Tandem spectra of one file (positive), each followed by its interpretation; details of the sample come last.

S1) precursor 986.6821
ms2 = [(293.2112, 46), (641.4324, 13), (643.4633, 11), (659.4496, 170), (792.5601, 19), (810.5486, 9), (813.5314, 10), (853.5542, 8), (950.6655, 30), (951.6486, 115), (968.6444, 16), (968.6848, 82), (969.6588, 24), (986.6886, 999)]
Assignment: Losses from the precursor: NH3 to 969.6588, H2O + NH3 to 951.6486, 2 H2O to 950.6655. No formula scored well. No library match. Retention 4.3 min.

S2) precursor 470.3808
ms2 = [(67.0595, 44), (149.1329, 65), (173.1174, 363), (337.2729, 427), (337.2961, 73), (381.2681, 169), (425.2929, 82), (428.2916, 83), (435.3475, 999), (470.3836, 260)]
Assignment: Ion formula probably C27H52NO5+. Retention 4.2 min.
Assigned peaks: 149.1329: C11H17+; 173.1174: C9H17O3+; 337.2729: C21H37O3+; 435.3475: C27H47O4+; 470.3836: precursor

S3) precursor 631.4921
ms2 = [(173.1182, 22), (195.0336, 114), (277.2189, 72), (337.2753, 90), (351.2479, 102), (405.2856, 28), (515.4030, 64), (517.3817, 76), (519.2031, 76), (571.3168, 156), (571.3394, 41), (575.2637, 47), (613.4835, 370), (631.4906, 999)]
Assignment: Losses from the precursor: H2O to 613.4835. Low-mass fragments fit 173.1182 C9H17O3+. No formula scored well. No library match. Retention 4.5 min.

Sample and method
Source given for the study: Homo sapiens/Rattus norvegicus
Study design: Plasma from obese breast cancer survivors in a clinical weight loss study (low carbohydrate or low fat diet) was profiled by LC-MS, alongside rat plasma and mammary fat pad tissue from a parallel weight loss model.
Sample metadata: method: QTOF positive mode
Data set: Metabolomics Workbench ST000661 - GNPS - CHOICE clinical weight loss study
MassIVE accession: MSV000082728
